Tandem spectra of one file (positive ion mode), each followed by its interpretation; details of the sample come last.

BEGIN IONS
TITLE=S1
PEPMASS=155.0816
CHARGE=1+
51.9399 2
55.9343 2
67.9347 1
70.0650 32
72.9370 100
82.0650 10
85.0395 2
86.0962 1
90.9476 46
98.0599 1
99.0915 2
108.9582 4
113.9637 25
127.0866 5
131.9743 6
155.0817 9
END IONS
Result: Best ion formula, uncertain: C7H11N2O2+. Some main peaks are unassigned, so the spectrum may be mixed. RT = 0.6 min

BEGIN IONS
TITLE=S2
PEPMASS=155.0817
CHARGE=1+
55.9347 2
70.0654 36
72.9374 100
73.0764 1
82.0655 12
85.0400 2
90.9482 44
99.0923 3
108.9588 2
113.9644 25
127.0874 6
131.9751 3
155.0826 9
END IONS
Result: Best ion formula, uncertain: C7H11N2O2+. Some main peaks are unassigned, so the spectrum may be mixed. RT = 0.6 min

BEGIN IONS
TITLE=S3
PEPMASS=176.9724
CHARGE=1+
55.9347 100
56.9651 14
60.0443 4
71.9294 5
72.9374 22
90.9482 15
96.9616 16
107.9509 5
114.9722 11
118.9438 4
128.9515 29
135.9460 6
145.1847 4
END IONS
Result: Reads as inorganic or metal-containing ion. RT = 0.6 min

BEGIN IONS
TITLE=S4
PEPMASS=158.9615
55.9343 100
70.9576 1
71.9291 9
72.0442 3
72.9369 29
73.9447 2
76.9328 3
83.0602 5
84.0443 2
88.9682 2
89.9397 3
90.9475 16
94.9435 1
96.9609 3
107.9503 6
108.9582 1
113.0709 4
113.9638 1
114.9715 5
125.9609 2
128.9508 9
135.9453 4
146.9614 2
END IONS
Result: Reads as inorganic or metal-containing ion. RT = 0.6 min

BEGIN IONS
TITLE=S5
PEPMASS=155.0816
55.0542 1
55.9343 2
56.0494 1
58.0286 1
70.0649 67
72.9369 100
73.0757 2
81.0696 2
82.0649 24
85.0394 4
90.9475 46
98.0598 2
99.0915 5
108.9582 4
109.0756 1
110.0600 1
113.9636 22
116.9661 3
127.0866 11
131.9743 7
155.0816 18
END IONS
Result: Best ion formula, uncertain: C7H11N2O2+. Some main peaks are unassigned, so the spectrum may be mixed. RT = 1.0 min

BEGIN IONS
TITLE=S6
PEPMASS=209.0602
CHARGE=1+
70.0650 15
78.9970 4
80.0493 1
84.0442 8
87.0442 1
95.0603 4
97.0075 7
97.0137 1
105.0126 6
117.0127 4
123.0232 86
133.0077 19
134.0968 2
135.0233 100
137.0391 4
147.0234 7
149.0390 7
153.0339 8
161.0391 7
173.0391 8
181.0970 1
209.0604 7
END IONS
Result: Low-mass fragments fit 84.0442 C4H6NO+, 70.0650 C4H8N+. Formula: undetermined. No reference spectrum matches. RT = 1.0 min

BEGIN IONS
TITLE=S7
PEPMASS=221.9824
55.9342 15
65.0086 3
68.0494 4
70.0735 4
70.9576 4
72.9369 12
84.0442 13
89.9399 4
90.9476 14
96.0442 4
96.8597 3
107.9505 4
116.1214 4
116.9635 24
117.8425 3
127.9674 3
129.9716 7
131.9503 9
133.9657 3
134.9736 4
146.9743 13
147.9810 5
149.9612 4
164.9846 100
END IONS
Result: Reads as inorganic or metal-containing ion. RT = 1.0 min

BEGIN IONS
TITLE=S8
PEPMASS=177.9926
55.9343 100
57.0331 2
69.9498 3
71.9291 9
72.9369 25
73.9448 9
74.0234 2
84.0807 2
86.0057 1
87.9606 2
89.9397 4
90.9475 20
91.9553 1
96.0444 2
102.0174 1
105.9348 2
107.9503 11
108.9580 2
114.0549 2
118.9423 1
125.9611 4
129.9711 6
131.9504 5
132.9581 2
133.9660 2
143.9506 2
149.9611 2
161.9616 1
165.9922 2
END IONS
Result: Reads as inorganic or metal-containing ion. RT = 1.0 min

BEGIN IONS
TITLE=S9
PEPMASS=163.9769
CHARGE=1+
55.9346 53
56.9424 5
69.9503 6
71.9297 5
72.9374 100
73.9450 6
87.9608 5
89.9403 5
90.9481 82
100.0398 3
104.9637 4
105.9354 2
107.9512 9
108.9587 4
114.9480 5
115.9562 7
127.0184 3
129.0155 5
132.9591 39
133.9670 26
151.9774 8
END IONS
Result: Reads as inorganic or metal-containing ion. RT = 1.0 min

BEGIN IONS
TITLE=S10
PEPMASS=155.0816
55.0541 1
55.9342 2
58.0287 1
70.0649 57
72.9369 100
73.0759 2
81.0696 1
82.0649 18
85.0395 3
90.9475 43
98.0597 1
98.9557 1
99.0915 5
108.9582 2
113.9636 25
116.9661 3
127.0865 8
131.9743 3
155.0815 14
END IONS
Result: Best ion formula, uncertain: C7H11N2O2+. Some main peaks are unassigned, so the spectrum may be mixed. RT = 1.0 min

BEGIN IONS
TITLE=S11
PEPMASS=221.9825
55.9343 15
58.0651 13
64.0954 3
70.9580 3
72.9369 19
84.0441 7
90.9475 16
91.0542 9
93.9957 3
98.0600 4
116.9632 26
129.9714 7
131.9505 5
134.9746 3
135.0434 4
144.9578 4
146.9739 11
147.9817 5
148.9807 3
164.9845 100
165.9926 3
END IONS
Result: Reads as inorganic or metal-containing ion. RT = 1.1 min

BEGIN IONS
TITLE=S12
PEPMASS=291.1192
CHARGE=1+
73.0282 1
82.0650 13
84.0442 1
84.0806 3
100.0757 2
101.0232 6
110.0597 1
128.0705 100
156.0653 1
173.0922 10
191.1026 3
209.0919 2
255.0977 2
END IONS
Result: [M+H]+ of C11H18N2O7; best candidate, uncertain: N-succinyl-LL-2,6-diaminopimelic acid, NC(CCCC(NC(=O)CCC(=O)O)C(=O)O)C(=O)O. RT = 1.1 min.
Annotated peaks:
  82.0650 = C5H8N+
  101.0232 = C4H5O3+
  128.0705 = C6H10NO2+
  173.0922 = C7H13N2O3+
Possible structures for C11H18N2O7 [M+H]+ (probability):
  N-succinyl-LL-2,6-diaminopimelic acid, NC(CCCC(NC(=O)CCC(=O)O)C(=O)O)C(=O)O: 0.68
  not listed: 0.32

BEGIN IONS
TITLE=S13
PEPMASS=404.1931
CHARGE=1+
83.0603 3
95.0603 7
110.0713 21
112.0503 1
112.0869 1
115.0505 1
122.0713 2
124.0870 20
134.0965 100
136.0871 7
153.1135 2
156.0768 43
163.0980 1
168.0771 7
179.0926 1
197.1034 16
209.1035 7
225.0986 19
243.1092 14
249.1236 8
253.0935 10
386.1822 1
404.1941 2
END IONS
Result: Tentatively CNC(Cc1ccccc1)C(=O)NC(CNC(Cc1c[nH]cn1)C(=O)O)C(=O)O or a related isomer (C19H25N5O5, [M+H]+). RT = 1.1 min.
Annotated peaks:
  95.0603 = C5H7N2+
  110.0713 = C5H8N3+
  124.0870 = C6H10N3+
  134.0965 = C9H12N+
  136.0871 = C7H10N3+
  156.0768 = C6H10N3O2+
  168.0771 = C7H10N3O2+
  197.1034 = C8H13N4O2+
  209.1035 = C9H13N4O2+
  225.0986 = C9H13N4O3+
  243.1092 = C9H15N4O4+
  249.1236 = C13H17N2O3+
  253.0935 = C10H13N4O4+
  404.1941 = C19H26N5O5+ (precursor)
Possible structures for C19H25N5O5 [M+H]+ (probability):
  CNC(Cc1ccccc1)C(=O)NC(CNC(Cc1c[nH]cn1)C(=O)O)C(=O)O: 0.68
  not listed: 0.32

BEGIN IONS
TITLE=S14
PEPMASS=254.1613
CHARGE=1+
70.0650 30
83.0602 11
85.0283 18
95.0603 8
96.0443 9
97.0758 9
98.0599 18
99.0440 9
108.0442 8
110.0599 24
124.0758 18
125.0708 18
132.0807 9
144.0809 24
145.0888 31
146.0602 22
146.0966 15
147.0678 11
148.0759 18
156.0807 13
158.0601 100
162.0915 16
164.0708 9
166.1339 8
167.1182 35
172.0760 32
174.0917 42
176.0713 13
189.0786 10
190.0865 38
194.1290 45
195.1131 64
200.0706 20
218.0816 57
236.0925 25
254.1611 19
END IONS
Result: Ion C11H20N5O2+, likely [M+H]+ of C11H19N5O2; structure open. This scan alone may not settle the call. RT = 1.2 min.
Annotated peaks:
  70.0650 = C4H8N+
  83.0602 = C4H7N2+
  85.0283 = C4H5O2+
  95.0603 = C5H7N2+
  96.0443 = C5H6NO+
  97.0758 = C5H9N2+
  98.0599 = C5H8NO+
  99.0440 = C5H7O2+
  108.0442 = C6H6NO+
  110.0599 = C6H8NO+
  124.0758 = C7H10NO+
  125.0708 = C6H9N2O+
  132.0807 = C9H10N+
  146.0602 = C9H8NO+
  147.0678 = C9H9NO+•
  148.0759 = C9H10NO+
  164.0708 = C9H10NO2+ (loss of C2H10N4)
  166.1339 = C9H16N3+ (loss of C2H4N2O2)
  167.1182 = C9H15N2O+ (loss of C2H5N3O)
  194.1290 = C10H16N3O+ (loss of CH4N2O)
  195.1131 = C10H15N2O2+ (loss of CH5N3)
  254.1611 = C11H20N5O2+ (precursor)
Possible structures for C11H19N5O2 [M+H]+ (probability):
  Verpacamide A, NC(N)=NCCCC1NC(=O)C2CCCN2C1=O: 0.27
  not listed: 0.73

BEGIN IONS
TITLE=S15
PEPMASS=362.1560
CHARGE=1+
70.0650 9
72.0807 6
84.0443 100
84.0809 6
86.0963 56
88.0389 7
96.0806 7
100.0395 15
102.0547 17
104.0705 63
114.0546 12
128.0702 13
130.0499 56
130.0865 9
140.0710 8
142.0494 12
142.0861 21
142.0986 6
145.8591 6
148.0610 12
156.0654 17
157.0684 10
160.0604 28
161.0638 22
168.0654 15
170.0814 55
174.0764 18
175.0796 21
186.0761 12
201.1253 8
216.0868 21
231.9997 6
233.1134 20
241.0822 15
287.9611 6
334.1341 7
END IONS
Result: Best ion formula, uncertain: C14H24N3O8+. RT = 1.4 min.
Annotated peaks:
  70.0650 = C4H8N+
  72.0807 = C4H10N+
  84.0443 = C4H6NO+
  84.0809 = C5H10N+
  86.0963 = C5H12N+
  88.0389 = C3H6NO2+
  96.0806 = C6H10N+
  100.0395 = C4H6NO2+
  102.0547 = C4H8NO2+
  104.0705 = C4H10NO2+
  114.0546 = C5H8NO2+
  128.0702 = C6H10NO2+
  130.0499 = C5H8NO3+
  130.0865 = C6H12NO2+
  140.0710 = C7H10NO2+
  142.0494 = C6H8NO3+
  142.0861 = C7H12NO2+
  148.0610 = C5H10NO4+
  156.0654 = C7H10NO3+
  160.0604 = C6H10NO4+
  168.0654 = C8H10NO3+
  170.0814 = C8H12NO3+
  174.0764 = C7H12NO4+
  186.0761 = C8H12NO4+
  216.0868 = C9H14NO5+
  233.1134 = C9H17N2O5+
  241.0822 = C10H13N2O5+
Possible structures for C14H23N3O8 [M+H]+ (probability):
  Val-Asp-Glu, CC(C)C(N)C(=O)NC(CC(=O)O)C(=O)NC(CCC(=O)O)C(=O)O: 0.07
  Asp-Val-Glu, CC(C)C(NC(=O)C(N)CC(=O)O)C(=O)NC(CCC(=O)O)C(=O)O: 0.06
  CCC(NC(=O)CCC(NC(=O)CCC(N)C(=O)O)C(=O)O)C(=O)O (in silico): 0.04
  not listed: 0.83

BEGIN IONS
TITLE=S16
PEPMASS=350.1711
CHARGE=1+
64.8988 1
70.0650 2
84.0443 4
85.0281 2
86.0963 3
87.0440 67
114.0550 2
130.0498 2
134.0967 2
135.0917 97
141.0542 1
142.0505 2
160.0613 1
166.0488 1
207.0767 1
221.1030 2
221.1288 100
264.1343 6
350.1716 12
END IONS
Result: Best ion formula, uncertain: C17H24N3O5+. This ion alone may not settle the call. RT = 1.4 min.
Annotated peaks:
  87.0440 = C4H7O2+
  135.0917 = C8H11N2+
  221.1288 = C12H17N2O2+
  264.1343 = C13H18N3O3+ (loss of C4H6O2)
  350.1716 = C17H24N3O5+ (precursor)

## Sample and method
Source: Amycolatopsis japonicum
Mass spectrometer: Orbitrap ID-X
Preparation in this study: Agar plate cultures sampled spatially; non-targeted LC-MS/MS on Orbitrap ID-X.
Setting: agar plate
Data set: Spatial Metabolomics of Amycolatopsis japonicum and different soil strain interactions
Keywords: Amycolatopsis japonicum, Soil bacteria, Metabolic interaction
